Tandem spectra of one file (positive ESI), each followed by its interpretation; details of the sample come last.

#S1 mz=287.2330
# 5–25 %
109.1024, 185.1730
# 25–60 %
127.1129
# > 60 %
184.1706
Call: Likely carboxymethyl-dimethyl-[3-(octanoylamino)propyl]azanium, CCCCCCCC(=O)NCCC[N+](C)(C)CC(=O)[O-] (C15H30N2O3, [M+H]+). Estimated probability 0.82. Eluted at 239 s.
Possible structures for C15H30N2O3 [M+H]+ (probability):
carboxymethyl-dimethyl-[3-(octanoylamino)propyl]azanium, CCCCCCCC(=O)NCCC[N+](C)(C)CC(=O)[O-]: 0.82
not listed: 0.18

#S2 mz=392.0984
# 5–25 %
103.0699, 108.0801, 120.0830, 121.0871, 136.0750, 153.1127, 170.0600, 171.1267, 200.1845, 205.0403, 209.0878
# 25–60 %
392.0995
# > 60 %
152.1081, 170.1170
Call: Tentative composition C19H22NO4S2+. Eluted at 228 s.

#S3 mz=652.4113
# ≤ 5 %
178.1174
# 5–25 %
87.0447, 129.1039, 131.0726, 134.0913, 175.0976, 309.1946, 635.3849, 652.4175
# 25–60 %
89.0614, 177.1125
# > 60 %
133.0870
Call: Likely HO-PEG14-OH, OCCOCCOCCOCCOCCOCCOCCOCCOCCOCCOCCOCCOCCOCCO (C28H58O15, [M+NH4]+). Estimated probability 0.83. Eluted at 211 s.
Possible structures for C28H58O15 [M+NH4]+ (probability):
HO-PEG14-OH, OCCOCCOCCOCCOCCOCCOCCOCCOCCOCCOCCOCCOCCOCCO: 0.83
not listed: 0.17

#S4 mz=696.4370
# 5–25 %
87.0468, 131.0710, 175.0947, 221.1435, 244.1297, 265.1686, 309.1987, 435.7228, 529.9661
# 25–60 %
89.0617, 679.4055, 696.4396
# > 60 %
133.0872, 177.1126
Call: Likely HO-PEG15-OH, OCCOCCOCCOCCOCCOCCOCCOCCOCCOCCOCCOCCOCCOCCOCCO (C30H62O16, [M+NH4]+). Class: Organooxygen compounds. Estimated probability 0.85. Eluted at 215 s.
Possible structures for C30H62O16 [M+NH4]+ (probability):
HO-PEG15-OH, OCCOCCOCCOCCOCCOCCOCCOCCOCCOCCOCCOCCOCCOCCOCCO: 0.85
not listed: 0.15

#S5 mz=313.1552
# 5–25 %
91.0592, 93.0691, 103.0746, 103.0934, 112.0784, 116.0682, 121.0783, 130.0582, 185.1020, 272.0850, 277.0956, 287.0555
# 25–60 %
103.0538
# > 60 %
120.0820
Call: Likely Phe-Phe, NC(Cc1ccccc1)C(=O)NC(Cc1ccccc1)C(=O)O or a close isomer (C18H20N2O3, [M+H]+). Class: Carboxylic acids and derivatives. This scan alone may not settle the call. Estimated probability 0.82. Eluted at 214 s.
Possible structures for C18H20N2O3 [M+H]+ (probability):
Phe-Phe, NC(Cc1ccccc1)C(=O)NC(Cc1ccccc1)C(=O)O: 0.82
not listed: 0.18

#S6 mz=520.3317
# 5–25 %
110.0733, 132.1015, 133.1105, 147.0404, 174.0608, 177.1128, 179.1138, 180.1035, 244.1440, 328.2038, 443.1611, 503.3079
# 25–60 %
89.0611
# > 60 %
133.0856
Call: Likely undecaethylene glycol, OCCOCCOCCOCCOCCOCCOCCOCCOCCOCCOCCO (C22H46O12, [M+NH4]+). Class: Organooxygen compounds. Estimated probability 0.85. Eluted at 169 s.
Possible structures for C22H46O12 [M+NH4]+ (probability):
undecaethylene glycol, OCCOCCOCCOCCOCCOCCOCCOCCOCCOCCOCCO: 0.85
not listed: 0.15

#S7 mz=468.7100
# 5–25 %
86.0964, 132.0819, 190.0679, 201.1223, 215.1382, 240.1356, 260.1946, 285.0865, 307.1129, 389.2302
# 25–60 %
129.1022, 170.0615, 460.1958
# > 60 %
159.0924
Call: Fragments with one fitting formula: 159.0924 C10H11N2+, 132.0819 C9H10N+, 86.0964 C5H12N+. Eluted at 211 s.

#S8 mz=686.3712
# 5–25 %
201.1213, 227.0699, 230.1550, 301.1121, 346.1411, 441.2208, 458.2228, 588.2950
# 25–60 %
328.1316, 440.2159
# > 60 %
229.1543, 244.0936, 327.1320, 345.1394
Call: Ion C30H52N7O11+, likely [M+H]+ of C30H51N7O11; structure open. Estimated probability 0.76. Eluted at 218 s.

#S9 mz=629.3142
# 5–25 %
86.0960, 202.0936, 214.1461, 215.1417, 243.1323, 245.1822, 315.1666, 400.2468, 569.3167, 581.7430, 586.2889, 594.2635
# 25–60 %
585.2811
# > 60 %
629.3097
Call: Fragments with one fitting formula: 86.0960 C5H12N+. Eluted at 207 s.

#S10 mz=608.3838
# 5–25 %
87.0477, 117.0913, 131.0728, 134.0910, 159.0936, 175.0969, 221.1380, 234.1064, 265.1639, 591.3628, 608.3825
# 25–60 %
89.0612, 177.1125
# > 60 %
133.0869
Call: Likely HO-PEG13-OH, OCCOCCOCCOCCOCCOCCOCCOCCOCCOCCOCCOCCOCCO (C26H54O14, [M+NH4]+). This scan alone may not settle the call. Estimated probability 0.79. Eluted at 204 s.
Possible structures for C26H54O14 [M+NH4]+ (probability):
HO-PEG13-OH, OCCOCCOCCOCCOCCOCCOCCOCCOCCOCCOCCOCCOCCO: 0.79
not listed: 0.21

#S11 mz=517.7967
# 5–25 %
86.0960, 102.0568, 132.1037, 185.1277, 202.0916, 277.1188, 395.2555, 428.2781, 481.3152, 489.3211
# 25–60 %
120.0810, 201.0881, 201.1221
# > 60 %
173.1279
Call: Fragments with one fitting formula: 120.0810 C8H10N+, 86.0960 C5H12N+. Eluted at 233 s.

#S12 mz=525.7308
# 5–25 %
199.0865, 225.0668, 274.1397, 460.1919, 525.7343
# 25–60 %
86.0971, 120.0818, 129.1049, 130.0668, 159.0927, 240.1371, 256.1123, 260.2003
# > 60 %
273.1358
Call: Fragments with one fitting formula: 159.0927 C10H11N2+, 120.0818 C8H10N+, 86.0971 C5H12N+. Eluted at 222 s.

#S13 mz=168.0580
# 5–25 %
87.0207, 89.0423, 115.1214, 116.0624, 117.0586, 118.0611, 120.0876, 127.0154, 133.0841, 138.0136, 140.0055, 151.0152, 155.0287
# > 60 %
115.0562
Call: Tentative composition C9H11ClN+. This scan alone may not settle the call. Some main peaks are unassigned, so the spectrum may be mixed. Eluted at 236 s.

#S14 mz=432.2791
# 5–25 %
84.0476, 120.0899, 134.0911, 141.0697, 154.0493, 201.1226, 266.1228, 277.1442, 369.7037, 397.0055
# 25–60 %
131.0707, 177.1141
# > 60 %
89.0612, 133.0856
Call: The ion is C18H42NO10+. This scan alone may not settle the call. Some main peaks are unassigned, so the spectrum may be mixed. Eluted at 190 s.

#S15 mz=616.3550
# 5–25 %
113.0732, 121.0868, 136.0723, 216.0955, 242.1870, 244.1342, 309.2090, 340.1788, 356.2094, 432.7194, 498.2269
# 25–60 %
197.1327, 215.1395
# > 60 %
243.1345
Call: Ion C28H50N5O10+, likely [M+H]+ of C28H49N5O10; structure open. This scan alone may not settle the call. Estimated probability 0.84. Eluted at 240 s.

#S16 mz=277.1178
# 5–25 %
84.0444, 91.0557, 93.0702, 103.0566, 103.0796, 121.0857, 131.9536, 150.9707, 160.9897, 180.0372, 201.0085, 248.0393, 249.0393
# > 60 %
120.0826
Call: Ion C14H17N2O4+, likely [M+H]+ of C14H16N2O4; structure open. Some main peaks are unassigned, so the spectrum may be mixed. Eluted at 203 s.

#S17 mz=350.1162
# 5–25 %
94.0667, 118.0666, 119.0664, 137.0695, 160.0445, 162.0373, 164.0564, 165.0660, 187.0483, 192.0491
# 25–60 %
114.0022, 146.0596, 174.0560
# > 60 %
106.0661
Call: Tentatively Ampicillin, CC1(C)SC2C(NC(=O)C(N)c3ccccc3)C(=O)N2C1C(=O)O or a related isomer (C16H19N3O4S, [M+H]+). Estimated probability 0.56. Eluted at 184 s.
Possible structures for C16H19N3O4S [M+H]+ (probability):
Ampicillin, CC1(C)SC2C(NC(=O)C(N)c3ccccc3)C(=O)N2C1C(=O)O: 0.56
not listed: 0.44

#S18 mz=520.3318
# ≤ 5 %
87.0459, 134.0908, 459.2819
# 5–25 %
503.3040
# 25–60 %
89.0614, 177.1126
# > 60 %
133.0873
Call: Likely undecaethylene glycol, OCCOCCOCCOCCOCCOCCOCCOCCOCCOCCOCCO (C22H46O12, [M+NH4]+). This scan alone may not settle the call. Estimated probability 0.78. Eluted at 192 s.
Possible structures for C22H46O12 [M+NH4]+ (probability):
undecaethylene glycol, OCCOCCOCCOCCOCCOCCOCCOCCOCCOCCOCCO: 0.78
CCOC(O)COCCOCCOCCOCCOCCOCCOCCOCCOCCO: 0.06
not listed: 0.16

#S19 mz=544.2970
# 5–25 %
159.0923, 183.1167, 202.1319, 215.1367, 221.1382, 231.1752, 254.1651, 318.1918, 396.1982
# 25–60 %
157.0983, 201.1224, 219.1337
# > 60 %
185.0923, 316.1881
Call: Tentative composition C24H42N5O9+. Estimated probability 0.79. Eluted at 221 s.

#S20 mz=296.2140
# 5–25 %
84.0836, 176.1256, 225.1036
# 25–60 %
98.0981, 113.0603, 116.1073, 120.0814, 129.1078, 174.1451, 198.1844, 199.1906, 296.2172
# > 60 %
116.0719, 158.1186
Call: Fragments with one fitting formula: 120.0814 C8H10N+. Eluted at 185 s.

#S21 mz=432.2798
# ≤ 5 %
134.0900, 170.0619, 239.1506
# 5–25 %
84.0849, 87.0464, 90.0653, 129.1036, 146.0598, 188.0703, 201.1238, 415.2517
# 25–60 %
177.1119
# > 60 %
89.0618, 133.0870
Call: Tentative composition C18H42NO10+. This scan alone may not settle the call. Estimated probability 0.76. Eluted at 36 s.

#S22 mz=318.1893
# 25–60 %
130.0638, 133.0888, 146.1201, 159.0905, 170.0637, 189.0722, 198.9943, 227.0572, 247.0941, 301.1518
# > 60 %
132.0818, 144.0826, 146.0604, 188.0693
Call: Fragments with one fitting formula: 132.0818 C9H10N+. Eluted at 208 s.

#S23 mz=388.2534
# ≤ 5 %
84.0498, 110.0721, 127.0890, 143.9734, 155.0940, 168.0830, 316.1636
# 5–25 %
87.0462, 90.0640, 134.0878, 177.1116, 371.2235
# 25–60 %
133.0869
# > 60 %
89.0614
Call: Tentative composition C16H38NO9+. Some main peaks are unassigned, so the spectrum may be mixed. Eluted at 185 s.

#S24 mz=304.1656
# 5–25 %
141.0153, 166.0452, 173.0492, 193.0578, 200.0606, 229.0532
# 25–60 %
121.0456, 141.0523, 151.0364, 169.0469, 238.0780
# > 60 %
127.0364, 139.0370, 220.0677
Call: Tentative composition C16H22N3O3+. This scan alone may not settle the call. Eluted at 191 s.

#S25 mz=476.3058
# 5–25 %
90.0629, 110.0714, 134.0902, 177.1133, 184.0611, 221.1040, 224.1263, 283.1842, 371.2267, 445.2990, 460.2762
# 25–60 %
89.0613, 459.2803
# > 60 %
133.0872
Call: Likely decaethylene glycol, OCCOCCOCCOCCOCCOCCOCCOCCOCCOCCO (C20H42O11, [M+NH4]+). Class: Organooxygen compounds. Estimated probability 0.85. Eluted at 174 s.
Possible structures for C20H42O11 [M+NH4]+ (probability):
decaethylene glycol, OCCOCCOCCOCCOCCOCCOCCOCCOCCOCCO: 0.85
not listed: 0.15

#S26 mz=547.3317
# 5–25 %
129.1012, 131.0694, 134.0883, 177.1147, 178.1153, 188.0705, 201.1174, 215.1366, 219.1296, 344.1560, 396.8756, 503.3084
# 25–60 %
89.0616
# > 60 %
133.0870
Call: Likely dodecaethylene glycol, OCCOCCOCCOCCOCCOCCOCCOCCOCCOCCOCCOCCO (C24H50O13, [M+H]+). Estimated probability 0.82. Eluted at 200 s.
Possible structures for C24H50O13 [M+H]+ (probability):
dodecaethylene glycol, OCCOCCOCCOCCOCCOCCOCCOCCOCCOCCOCCOCCO: 0.82
OCCOCCOCCOCCOCCOCCCCOCCOCCOCCOCCOCCOO: 0.08
not listed: 0.10

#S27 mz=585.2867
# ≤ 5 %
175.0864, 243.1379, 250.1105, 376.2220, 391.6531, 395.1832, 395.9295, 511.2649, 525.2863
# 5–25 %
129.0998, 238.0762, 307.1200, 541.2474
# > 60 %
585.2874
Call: Tentative composition C24H50KO13+. This ion alone may not settle the call. Eluted at 201 s.

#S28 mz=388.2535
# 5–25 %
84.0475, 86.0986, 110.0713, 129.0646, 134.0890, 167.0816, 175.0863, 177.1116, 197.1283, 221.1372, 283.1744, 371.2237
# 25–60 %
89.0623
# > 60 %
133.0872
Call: Likely Octaethylene glycol, OCCOCCOCCOCCOCCOCCOCCOCCO or a close isomer (C16H34O9, [M+NH4]+). Eluted at 36 s.

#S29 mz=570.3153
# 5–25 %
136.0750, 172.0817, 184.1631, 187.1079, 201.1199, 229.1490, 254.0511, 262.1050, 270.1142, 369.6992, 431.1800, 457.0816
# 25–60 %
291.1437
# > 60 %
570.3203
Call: Not annotated. Eluted at 189 s.

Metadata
Organism or sample type: Homo sapiens
Acquired on: maXis
Method: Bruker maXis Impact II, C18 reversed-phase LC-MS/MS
Material: sputum
Extract: ethyl acetate and methanol
Clinical group: cystic fibrosis
Dataset: Longitudinal CF Sputum Samples
MassIVE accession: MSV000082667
